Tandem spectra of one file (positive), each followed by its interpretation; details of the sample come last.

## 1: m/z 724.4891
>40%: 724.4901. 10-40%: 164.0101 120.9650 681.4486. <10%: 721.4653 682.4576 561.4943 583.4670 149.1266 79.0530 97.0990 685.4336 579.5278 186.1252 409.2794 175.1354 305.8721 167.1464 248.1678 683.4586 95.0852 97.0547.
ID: Mass differences fit C2H8NO4P to 583.4670. Tentative composition C38H72NNaO8P+. RT = 9.2 min

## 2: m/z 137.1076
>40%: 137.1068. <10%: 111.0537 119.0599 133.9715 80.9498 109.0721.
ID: Ion C8H13N2+, likely [M+H]+ of C8H12N2; structure open. RT = 9.7 min

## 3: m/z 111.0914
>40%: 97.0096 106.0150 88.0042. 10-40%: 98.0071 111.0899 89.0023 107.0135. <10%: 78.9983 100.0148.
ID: Tentative composition C6H11N2+. A better scan would help confirm this. Some main peaks are unassigned, so the spectrum may be mixed. RT = 10.0 min

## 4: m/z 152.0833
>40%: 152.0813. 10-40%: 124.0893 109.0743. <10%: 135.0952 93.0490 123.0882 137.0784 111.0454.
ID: Tentative composition C7H10N3O+. A better scan would help confirm this. RT = 8.7 min

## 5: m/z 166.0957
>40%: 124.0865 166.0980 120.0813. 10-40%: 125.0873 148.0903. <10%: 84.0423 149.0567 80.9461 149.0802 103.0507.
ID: Small ions: 124.0865 C6H10N3+. No formula scored well. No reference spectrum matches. RT = 9.3 min

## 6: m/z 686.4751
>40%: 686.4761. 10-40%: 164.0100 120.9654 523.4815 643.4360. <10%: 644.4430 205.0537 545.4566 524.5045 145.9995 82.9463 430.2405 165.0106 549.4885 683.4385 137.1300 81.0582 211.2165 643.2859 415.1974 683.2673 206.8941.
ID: Mass differences fit C2H8NO4P to 545.4566. Likely the lipid PE 30:0 (C35H70NO8P, [M+Na]+). RT = 9.7 min

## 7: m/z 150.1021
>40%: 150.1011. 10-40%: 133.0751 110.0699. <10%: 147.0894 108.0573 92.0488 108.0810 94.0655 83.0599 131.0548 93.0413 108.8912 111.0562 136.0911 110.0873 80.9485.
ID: Mass differences fit NH3 to 133.0751. Tentative composition C8H12N3+. A better scan would help confirm this. RT = 10.0 min

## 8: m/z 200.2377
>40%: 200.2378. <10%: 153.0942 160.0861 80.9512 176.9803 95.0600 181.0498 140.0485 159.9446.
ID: Ion formula C13H30N+; adduct and structure open. RT = 9.1 min

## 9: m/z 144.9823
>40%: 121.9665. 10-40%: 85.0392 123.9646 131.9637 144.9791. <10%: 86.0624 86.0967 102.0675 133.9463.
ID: Likely inorganic or metal-containing ion. RT = 9.2 min

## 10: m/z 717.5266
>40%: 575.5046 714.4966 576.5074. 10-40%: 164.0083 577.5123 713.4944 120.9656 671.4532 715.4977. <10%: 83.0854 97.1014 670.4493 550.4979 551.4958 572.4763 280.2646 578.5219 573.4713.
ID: Likely the lipid PE 34:2 (C39H74NO8P, [M+H]+). The selected precursor is its M+1 isotope peak. RT = 10.0 min

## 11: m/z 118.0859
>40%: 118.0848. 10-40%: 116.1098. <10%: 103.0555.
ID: Tentative composition C5H12NO2+. A better scan would help confirm this. RT = 9.3 min

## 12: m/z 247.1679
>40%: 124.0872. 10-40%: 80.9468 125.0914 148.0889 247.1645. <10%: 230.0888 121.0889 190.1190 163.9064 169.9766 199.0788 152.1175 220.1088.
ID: Tentative composition C12H19N6+. A better scan would help confirm this. RT = 9.6 min

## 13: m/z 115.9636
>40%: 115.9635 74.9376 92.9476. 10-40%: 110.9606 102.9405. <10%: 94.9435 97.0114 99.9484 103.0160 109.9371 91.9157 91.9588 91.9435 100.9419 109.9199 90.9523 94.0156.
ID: Likely inorganic or metal-containing ion. RT = 10.1 min

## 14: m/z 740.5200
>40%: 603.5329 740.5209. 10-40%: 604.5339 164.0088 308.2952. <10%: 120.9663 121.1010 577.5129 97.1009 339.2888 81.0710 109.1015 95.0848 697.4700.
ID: Likely the lipid PE 34:1 (C39H76NO8P, [M+Na]+). Another ion of the same compound would help confirm this. RT = 8.9 min

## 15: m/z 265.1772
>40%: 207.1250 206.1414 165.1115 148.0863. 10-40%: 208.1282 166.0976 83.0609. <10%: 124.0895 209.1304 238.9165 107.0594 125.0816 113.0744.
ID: Tentative composition C12H21N6O+. Another ion of the same compound would help confirm this. RT = 10.1 min

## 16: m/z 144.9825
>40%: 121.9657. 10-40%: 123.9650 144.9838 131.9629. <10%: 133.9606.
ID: Likely inorganic or metal-containing ion. RT = 9.9 min

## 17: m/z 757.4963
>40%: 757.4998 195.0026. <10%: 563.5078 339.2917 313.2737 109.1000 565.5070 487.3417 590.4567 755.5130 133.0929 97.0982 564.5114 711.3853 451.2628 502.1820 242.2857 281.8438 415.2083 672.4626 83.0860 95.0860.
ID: Tentative composition C39H75NaO10P+. RT = 9.3 min

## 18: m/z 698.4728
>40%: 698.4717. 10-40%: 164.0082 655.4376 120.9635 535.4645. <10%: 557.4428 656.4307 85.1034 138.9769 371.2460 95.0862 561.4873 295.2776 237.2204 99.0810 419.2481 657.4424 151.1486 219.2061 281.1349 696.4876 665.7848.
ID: Likely the lipid PE 31:1 (C36H70NO8P, [M+Na]+). RT = 8.8 min

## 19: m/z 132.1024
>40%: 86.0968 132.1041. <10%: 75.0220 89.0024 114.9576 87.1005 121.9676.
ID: Mass differences fit CH2O2 to 86.0968. Small ions: 86.0968 C5H12N+. Possible markers: 86.0968 (leucine or isoleucine immonium). Ranked ion formulas (unconfirmed): C6H14NO2+ (46% of fragment height). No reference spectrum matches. RT = 9.6 min

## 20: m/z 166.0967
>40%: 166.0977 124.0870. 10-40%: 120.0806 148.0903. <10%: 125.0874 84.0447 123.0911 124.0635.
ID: Ion C8H12N3O+, likely [M+H]+ of C8H11N3O; structure open. RT = 8.8 min

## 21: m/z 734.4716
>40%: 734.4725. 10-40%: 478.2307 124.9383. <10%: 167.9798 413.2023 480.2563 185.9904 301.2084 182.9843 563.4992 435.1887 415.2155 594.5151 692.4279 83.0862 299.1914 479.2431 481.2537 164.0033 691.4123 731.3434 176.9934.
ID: Small ions: 83.0862 C6H11+. No formula scored well. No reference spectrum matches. RT = 10.0 min

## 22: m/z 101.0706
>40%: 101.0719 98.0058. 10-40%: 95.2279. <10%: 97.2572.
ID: Tentative composition C4H9N2O+. A better scan would help confirm this. RT = 10.0 min

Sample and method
Sample origin: Escherichia coli
MS platform: maXis 4G
Preparation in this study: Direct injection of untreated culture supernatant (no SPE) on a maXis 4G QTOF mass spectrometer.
Setting: American Gut bloom isolates
Material: culture supernatant
Extract: untreated, no SPE
Method: direct injection, maXis 4G
Study: AMG Bloom Attack untreated supernatant
